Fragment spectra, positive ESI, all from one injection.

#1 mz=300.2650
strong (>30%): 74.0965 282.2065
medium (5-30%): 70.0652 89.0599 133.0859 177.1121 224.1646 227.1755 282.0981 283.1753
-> Small ions: 89.0599 C4H9O2+, 74.0965 C4H12N+, 70.0652 C4H8N+. Commonly read as 89.0599 (polyethylene glycol unit), though other structures fit. No confident formula. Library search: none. Retention time: 3.1 min.

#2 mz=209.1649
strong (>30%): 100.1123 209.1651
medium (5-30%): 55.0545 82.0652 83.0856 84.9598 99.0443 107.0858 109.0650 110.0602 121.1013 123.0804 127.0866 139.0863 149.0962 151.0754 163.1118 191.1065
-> C12H21N2O+; most likely C12H20N2O as [M+H]+. No structure assigned. This scan alone may not settle the call. Estimated probability 0.78. Retention time: 3.1 min.
Peak assignments: 209.1651 precursor; 163.1118 C11H15O+ (CH6N2 lost); 149.0962 C10H13O+ (C2H8N2 lost); 139.0863 C7H11N2O+ (C5H10 lost); 127.0866 C6H11N2O+ (C6H10 lost); 123.0804 C8H11O+ (C4H10N2 lost); 121.1013 C9H13+ (C3H8N2O lost); 110.0602 C6H8NO+ (C6H13N lost); 109.0650 C7H9O+; 107.0858 C8H11+; 100.1123 C6H14N+; 83.0856 C6H11+; 82.0652 C5H8N+; 55.0545 C4H7+

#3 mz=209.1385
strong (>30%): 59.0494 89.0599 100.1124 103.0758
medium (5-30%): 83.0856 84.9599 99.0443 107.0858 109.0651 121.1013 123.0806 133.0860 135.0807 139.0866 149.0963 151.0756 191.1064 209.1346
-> Tentatively COCCOCCOCCOCCO or a related isomer (C9H20O5, [M+H]+). Estimated probability 0.52. Retention time: 3.0 min.
Peak assignments: 133.0860 C6H13O3+ (C3H8O2 lost); 123.0806 C8H11O+ (CH10O4 lost); 109.0651 C7H9O+; 107.0858 C8H11+; 103.0758 C5H11O2+; 99.0443 C5H7O2+; 89.0599 C4H9O2+; 83.0856 C6H11+; 59.0494 C3H7O+
Chance of each structure for C9H20O5 [M+H]+: COCCOCCOCCOCCO 0.42; other 0.58

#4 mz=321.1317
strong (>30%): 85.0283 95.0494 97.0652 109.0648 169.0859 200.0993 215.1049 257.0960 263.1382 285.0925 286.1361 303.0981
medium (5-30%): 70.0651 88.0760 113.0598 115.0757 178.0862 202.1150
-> Small ions: 115.0757 C6H11O2+, 113.0598 C6H9O2+, 109.0648 C7H9O+, 97.0652 C6H9O+, 95.0494 C6H7O+, 88.0760 C4H10NO+, 85.0283 C4H5O2+, 70.0651 C4H8N+. Commonly read as 70.0651 (proline immonium), though other structures fit. No confident formula. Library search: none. Retention time: 2.9 min.

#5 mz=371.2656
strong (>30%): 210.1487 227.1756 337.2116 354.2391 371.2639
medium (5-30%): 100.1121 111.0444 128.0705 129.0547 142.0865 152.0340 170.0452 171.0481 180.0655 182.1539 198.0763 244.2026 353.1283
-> Tentatively N'-[6-[(6-amino-6-oxohexanoyl)amino]hexyl]hexanediamide, NC(=O)CCCCC(=O)NCCCCCCNC(=O)CCCCC(N)=O or a related isomer (C18H34N4O4, [M+H]+). Estimated probability 0.51. Retention time: 3.1 min.
Peak assignments: 371.2639 precursor; 354.2391 C18H32N3O4+ (NH3 lost); 244.2026 C12H26N3O2+; 227.1756 C12H23N2O2+; 210.1487 C12H20NO2+; 198.0763 C9H12NO4+; 182.1539 C11H20NO+; 180.0655 C9H10NO3+; 170.0452 C7H8NO4+; 152.0340 C7H6NO3+; 142.0865 C7H12NO2+; 129.0547 C6H9O3+; 128.0705 C6H10NO2+; 111.0444 C6H7O2+; 100.1121 C6H14N+
Chance of each structure for C18H34N4O4 [M+H]+: N'-[6-[(6-amino-6-oxohexanoyl)amino]hexyl]hexanediamide, NC(=O)CCCCC(=O)NCCCCCCNC(=O)CCCCC(N)=O 0.42; other 0.58

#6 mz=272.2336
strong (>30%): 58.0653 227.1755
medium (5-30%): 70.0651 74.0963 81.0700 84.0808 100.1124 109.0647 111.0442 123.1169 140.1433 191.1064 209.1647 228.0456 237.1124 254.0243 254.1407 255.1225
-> Mass differences fit C2H7N to 227.1755. Small ions: 140.1433 C9H18N+, 123.1169 C9H15+, 100.1124 C6H14N+, 84.0808 C5H10N+, 81.0700 C6H9+, 74.0963 C4H12N+, 70.0651 C4H8N+, 58.0653 C3H8N+. Candidate ion formulas, none certain: C14H30N3O2+ 0.22. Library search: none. Retention time: 3.1 min.

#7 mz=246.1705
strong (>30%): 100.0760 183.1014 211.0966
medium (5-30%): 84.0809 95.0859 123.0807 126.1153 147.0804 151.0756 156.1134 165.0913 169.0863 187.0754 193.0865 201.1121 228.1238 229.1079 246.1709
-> Ion formula C12H24NO4+; adduct and structure open. This scan alone may not settle the call. Estimated probability 0.95. Retention time: 3.0 min.
Peak assignments: 246.1709 precursor; 201.1121 C10H17O4+ (C2H7N lost); 183.1014 C10H15O3+ (C2H9NO lost); 169.0863 C9H13O3+ (C3H11NO lost); 165.0913 C10H13O2+ (C2H11NO2 lost); 151.0756 C9H11O2+ (C3H13NO2 lost); 147.0804 C10H11O+ (C2H13NO3 lost); 123.0807 C8H11O+; 95.0859 C7H11+

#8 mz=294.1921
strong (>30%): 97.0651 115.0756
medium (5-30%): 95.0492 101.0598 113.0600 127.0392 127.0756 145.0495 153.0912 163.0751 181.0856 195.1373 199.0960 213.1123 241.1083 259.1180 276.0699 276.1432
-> C13H28NO6+; most likely C13H24O6 as [M+NH4]+. No structure assigned. Estimated probability 0.85. Retention time: 3.0 min.
Peak assignments: 213.1123 C11H17O4+ (C2H11NO2 lost); 199.0960 C10H15O4+ (C3H13NO2 lost); 195.1373 C12H19O2+ (CH9NO4 lost); 181.0856 C10H13O3+; 163.0751 C10H11O2+; 153.0912 C9H13O2+; 145.0495 C6H9O4+; 127.0756 C7H11O2+; 127.0392 C6H7O3+; 115.0756 C6H11O2+; 113.0600 C6H9O2+; 101.0598 C5H9O2+; 97.0651 C6H9O+; 95.0492 C6H7O+

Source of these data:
Study organism: Cyanobacteria
Instrument: Q Exactive
Study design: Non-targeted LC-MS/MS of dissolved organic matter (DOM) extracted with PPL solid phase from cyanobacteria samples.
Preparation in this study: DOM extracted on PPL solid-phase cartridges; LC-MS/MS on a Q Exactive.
Extract: PPL solid phase extraction
Material: dissolved organic matter PPL extract
Dataset: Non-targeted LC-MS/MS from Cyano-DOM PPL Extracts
